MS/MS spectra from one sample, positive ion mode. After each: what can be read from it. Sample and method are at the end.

Scan(SpectrumId="S1", PrecMz=537.5353, ChargeState="1+", mz=[282.2783, 281.2950, 299.3071, 126.0450, 254.2228, 193.8865, 182.8764, 194.0708, 155.8091, 66.0217], intensity=[100, 30, 10, 6, 5, 5, 4, 4, 4, 4], ion=["C18H36NO+", "C18H37N2+", "", "", "", "", "", "", "", ""])
[M+H]+ of C34H68N2O2; probably N-[2-(hexadecanoylamino)ethyl]hexadecanamide, CCCCCCCCCCCCCCCC(=O)NCCNC(=O)CCCCCCCCCCCCCCC or a near isomer. Likely class: Fatty Acyls. Confidence 0.71. Retention 11.5 min.
Ranked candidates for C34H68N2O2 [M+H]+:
N-[2-(hexadecanoylamino)ethyl]hexadecanamide, CCCCCCCCCCCCCCCC(=O)NCCNC(=O)CCCCCCCCCCCCCCC (71%)
2-hexyl-N-[2-(2-hexyldecanoylamino)ethyl]decanamide, CCCCCCCCC(CCCCCC)C(=O)NCCNC(=O)C(CCCCCC)CCCCCCCC (4%)
not listed (25%)

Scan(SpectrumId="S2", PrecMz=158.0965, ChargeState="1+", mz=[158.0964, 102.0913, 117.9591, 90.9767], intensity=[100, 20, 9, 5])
Reads as inorganic or metal-containing ion. This scan alone may not settle the call. Confidence 0.78. Retention 11.7 min.

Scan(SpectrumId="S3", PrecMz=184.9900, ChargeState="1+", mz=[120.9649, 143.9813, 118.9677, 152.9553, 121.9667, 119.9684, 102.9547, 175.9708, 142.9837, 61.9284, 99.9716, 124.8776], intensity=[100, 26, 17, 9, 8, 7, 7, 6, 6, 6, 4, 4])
Reads as inorganic or metal-containing ion. Confidence 0.80. Retention 11.6 min.

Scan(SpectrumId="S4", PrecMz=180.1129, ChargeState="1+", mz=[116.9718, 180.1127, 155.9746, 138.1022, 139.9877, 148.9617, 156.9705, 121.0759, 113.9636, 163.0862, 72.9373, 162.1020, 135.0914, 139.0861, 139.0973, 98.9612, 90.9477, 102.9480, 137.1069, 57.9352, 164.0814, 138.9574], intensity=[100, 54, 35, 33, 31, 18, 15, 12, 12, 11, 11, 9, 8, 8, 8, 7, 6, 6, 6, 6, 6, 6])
Ion formula probably C9H14N3O+. Much of the strong signal is not assigned to this ion. Retention 11.8 min.

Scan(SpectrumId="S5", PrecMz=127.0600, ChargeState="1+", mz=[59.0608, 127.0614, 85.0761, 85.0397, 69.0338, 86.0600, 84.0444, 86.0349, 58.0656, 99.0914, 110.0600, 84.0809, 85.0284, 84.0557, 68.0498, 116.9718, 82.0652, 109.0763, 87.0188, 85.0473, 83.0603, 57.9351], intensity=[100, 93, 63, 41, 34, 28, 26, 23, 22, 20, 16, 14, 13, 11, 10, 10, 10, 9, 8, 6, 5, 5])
Ion C4H7N4O+, likely [M+H]+ of C4H6N4O; structure open. Retention 11.7 min.

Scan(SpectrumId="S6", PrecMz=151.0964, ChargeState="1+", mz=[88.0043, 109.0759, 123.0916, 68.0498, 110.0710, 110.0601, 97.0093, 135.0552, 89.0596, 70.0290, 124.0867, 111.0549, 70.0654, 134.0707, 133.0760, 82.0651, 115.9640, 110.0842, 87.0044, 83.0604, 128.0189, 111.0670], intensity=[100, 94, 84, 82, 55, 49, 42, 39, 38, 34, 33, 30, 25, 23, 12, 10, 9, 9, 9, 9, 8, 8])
Precursor loses NH3 to 134.0707, HCN to 124.0867. Retention 11.7 min.

Scan(SpectrumId="S7", PrecMz=565.5660, ChargeState="1+", mz=[282.2785, 310.3091, 299.3047, 327.3362, 309.3255, 281.2958, 283.2850, 312.7060, 468.2660, 73.9725, 161.0533], intensity=[100, 87, 28, 24, 15, 13, 10, 6, 6, 6, 6], ion=["C18H36NO+", "C20H40NO+", "C18H39N2O+", "C20H43N2O+", "C20H41N2+", "C18H37N2+", "", "", "", "", ""])
[M+H]+ of C36H72N2O2; probably N-[2-(hexadecanoylamino)ethyl]octadecanamide, CCCCCCCCCCCCCCCCCC(=O)NCCNC(=O)CCCCCCCCCCCCCCC or a near isomer. Likely class: Fatty Acyls. Confidence 0.73. Retention 11.4 min.
Ranked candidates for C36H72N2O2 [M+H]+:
N-[2-(hexadecanoylamino)ethyl]octadecanamide, CCCCCCCCCCCCCCCCCC(=O)NCCNC(=O)CCCCCCCCCCCCCCC (73%)
not listed (27%)

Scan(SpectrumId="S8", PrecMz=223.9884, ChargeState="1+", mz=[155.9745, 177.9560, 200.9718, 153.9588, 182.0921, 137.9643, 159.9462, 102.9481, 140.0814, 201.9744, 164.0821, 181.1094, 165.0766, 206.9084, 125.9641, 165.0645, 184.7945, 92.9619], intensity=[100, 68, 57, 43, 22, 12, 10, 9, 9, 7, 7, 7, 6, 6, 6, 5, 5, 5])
Reads as inorganic or metal-containing ion. Confidence 0.80. Retention 11.7 min.

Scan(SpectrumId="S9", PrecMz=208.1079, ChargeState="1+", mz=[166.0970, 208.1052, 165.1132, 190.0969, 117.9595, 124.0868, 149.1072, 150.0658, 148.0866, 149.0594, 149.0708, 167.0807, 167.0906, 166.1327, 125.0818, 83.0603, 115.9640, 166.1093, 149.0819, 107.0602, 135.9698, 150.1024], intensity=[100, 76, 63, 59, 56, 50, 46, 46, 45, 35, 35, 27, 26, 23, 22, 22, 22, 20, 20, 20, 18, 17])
Precursor loses H2O to 190.0969, C2H2O to 166.0970, C2H4O2 to 148.0866. Retention 11.8 min.

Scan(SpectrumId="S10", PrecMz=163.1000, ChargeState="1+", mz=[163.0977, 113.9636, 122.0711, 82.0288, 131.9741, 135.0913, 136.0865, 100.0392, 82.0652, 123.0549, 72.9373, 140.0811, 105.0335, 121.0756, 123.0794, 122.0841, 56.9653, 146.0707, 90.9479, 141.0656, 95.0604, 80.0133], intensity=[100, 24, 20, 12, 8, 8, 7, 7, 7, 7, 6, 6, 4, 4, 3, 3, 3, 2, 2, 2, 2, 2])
Not annotated. Retention 11.7 min.

Scan(SpectrumId="S11", PrecMz=137.1073, ChargeState="1+", mz=[137.1071, 110.0711, 109.0759, 95.0603, 96.0555, 96.0444, 119.0603, 110.0600, 96.0806, 97.0760, 68.0497, 69.0450, 56.0499, 97.0642, 122.0838, 123.0674, 94.0651, 110.0961, 97.0396, 54.0343, 121.0758, 111.0551], intensity=[100, 12, 12, 8, 7, 7, 5, 4, 4, 4, 3, 3, 3, 2, 2, 2, 2, 2, 2, 2, 2, 1], ion=["C8H13N2+ (precursor)", "", "C6H9N2+", "C5H7N2+", "", "", "", "", "C6H10N+", "C5H9N2+", "C4H6N+", "C3H5N2+", "C3H6N+", "", "C7H10N2+•", "", "C6H8N+", "C7H12N+", "", "C3H4N+", "C7H9N2+", ""])
Composition C8H13N2+; not identified further. Confidence 0.98. Retention 11.8 min.

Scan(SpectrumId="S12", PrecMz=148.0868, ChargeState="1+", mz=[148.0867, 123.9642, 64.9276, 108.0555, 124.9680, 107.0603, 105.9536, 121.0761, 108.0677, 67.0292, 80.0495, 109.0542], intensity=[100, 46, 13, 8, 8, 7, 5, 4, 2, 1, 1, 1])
Ion C8H10N3+, likely [M+H]+ of C8H9N3; structure open. Retention 11.7 min.

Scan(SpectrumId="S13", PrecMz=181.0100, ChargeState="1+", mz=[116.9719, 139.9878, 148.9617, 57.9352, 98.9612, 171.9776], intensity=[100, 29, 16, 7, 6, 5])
Reads as inorganic or metal-containing ion. Confidence 0.80. Retention 11.4 min.

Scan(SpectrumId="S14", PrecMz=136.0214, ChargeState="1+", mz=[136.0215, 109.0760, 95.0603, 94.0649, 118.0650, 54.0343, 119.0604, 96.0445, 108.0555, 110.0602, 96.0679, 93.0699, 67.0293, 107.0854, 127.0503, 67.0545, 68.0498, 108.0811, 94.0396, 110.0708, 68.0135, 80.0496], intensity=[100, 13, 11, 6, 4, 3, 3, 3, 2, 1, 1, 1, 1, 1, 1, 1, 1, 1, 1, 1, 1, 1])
Not annotated. Retention 11.7 min.

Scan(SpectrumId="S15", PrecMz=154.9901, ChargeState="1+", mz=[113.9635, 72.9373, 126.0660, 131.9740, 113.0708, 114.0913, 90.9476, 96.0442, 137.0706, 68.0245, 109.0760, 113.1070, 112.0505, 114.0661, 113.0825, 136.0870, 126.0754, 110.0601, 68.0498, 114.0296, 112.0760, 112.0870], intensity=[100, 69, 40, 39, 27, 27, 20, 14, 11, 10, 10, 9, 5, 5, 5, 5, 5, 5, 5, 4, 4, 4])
Reads as iron adduct ion (FeC4H7N2O+). Confidence 0.93. Retention 11.7 min.

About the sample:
Mass spectrometer: Q Exactive
Run type: blank
Method: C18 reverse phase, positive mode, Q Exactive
Data set: ONR Primary - Stool
